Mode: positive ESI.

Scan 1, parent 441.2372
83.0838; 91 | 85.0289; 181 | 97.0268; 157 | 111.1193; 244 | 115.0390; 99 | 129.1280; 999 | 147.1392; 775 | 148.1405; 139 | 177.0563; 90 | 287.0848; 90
Best ion formula, uncertain: C19H37O11+. Class: Fatty Acyls. Observed at 117 s.
Peaks:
83.0838: C6H11+
85.0289: C4H5O2+
97.0268: C5H5O2+
115.0390: C5H7O3+
129.1280: C8H17O+
147.1392: C8H19O2+
177.0563: C10H9O3+

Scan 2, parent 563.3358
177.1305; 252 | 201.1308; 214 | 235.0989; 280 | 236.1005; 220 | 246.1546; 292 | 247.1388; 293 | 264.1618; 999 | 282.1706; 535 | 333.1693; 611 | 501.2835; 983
Best ion formula, uncertain: C30H47N2O8+. This scan alone may not settle the call. Observed at 155 s.
Peaks:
282.1706: C15H24NO4+
501.2835: C29H41O7+

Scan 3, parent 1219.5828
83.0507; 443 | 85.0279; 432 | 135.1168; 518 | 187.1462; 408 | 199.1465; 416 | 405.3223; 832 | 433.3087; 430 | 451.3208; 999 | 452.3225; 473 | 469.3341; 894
Tentatively Butyroside C, CC1OC(OC2C(O)COC(OC3C(C)OC(OC4C(OC(=O)C56CCC(C)(C)CC5C5=CCC7C8(C)CC(O)C(OC9OC(C(=O)O)C(O)C(O)C9O)C(C)(CO)C8C(O)CC7(C)C5(C)CC6)OCC(O)C4O)C(O)C3O)C2O)C(O)C(O)C1O or a related isomer (C58H92O28, [M+H-H2O]+). Observed at 162 s.
Peaks:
83.0507: C5H7O+
85.0279: C4H5O2+
135.1168: C10H15+
187.1462: C14H19+
199.1465: C15H19+
405.3223: C22H45O6+
433.3087: C30H41O2+
451.3208: C30H43O3+
Structure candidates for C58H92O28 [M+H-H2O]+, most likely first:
Butyroside C, CC1OC(OC2C(O)COC(OC3C(C)OC(OC4C(OC(=O)C56CCC(C)(C)CC5C5=CCC7C8(C)CC(O)C(OC9OC(C(=O)O)C(O)C(O)C9O)C(C)(CO)C8C(O)CC7(C)C5(C)CC6)OCC(O)C4O)C(O)C3O)C2O)C(O)C(O)C1O, p=0.45
other, p=0.55

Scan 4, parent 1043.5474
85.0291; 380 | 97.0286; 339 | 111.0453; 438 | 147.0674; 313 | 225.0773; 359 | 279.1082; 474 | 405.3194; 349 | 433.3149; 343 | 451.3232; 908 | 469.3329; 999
Likely formula C52H82O21 ([M+H]+, ion C52H83O21+). Class: Prenol lipids. Observed at 168 s.
Peaks:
85.0291: C4H5O2+
97.0286: C5H5O2+
111.0453: C6H7O2+
225.0773: C11H13O5+
279.1082: C11H19O8+

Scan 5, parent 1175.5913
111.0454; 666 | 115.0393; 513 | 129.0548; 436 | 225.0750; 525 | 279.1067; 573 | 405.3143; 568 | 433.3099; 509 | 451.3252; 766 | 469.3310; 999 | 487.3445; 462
Best ion formula, uncertain: C57H91O25+. Class: Prenol lipids. Observed at 170 s.
Peaks:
111.0454: C6H7O2+
115.0393: C5H7O3+
129.0548: C6H9O3+
225.0750: C11H13O5+
279.1067: C11H19O8+
405.3143: C29H41O+
433.3099: C30H41O2+
469.3310: C30H45O4+
487.3445: C30H47O5+

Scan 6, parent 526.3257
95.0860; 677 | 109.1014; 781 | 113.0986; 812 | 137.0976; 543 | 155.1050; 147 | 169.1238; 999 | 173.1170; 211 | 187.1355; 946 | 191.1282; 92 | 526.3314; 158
Best ion formula, uncertain: C24H48NO11+. Observed at 174 s.
Peaks:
95.0860: C7H11+
109.1014: C8H13+
137.0976: C9H13O+
155.1050: C9H15O2+
169.1238: C10H17O2+
173.1170: C9H17O3+
191.1282: C9H19O4+

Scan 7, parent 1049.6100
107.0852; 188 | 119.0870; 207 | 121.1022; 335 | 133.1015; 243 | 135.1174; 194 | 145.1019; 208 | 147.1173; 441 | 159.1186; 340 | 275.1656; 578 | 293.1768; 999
Likely formula C29H40N4O5 ([2M+H]+, ion C58H81N8O10+). Another ion of the same compound would help confirm this. Observed at 182 s.
Peaks:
107.0852: C8H11+
119.0870: C9H11+
121.1022: C9H13+
133.1015: C10H13+
135.1174: C10H15+
145.1019: C11H13+
147.1173: C11H15+
159.1186: C12H15+
275.1656: C17H23O3+

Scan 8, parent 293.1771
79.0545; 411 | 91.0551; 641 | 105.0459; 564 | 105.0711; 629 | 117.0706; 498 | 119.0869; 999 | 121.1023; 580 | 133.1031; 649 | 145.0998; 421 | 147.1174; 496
Likely formula C17H24O4 ([M+H]+, ion C17H25O4+). Observed at 197 s.
Peaks:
79.0545: C6H7+
91.0551: C7H7+
105.0711: C8H9+
117.0706: C9H9+
119.0869: C9H11+
121.1023: C9H13+
133.1031: C10H13+
145.0998: C11H13+
147.1174: C11H15+

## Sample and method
MS platform: Maxis II HD Bruker q-TOF
Material: 2-[2-(3,5-dimethyl-2-oxocyclohexyl)-6-oxooxan-4-yl]acetamide
Run type: standard
Study: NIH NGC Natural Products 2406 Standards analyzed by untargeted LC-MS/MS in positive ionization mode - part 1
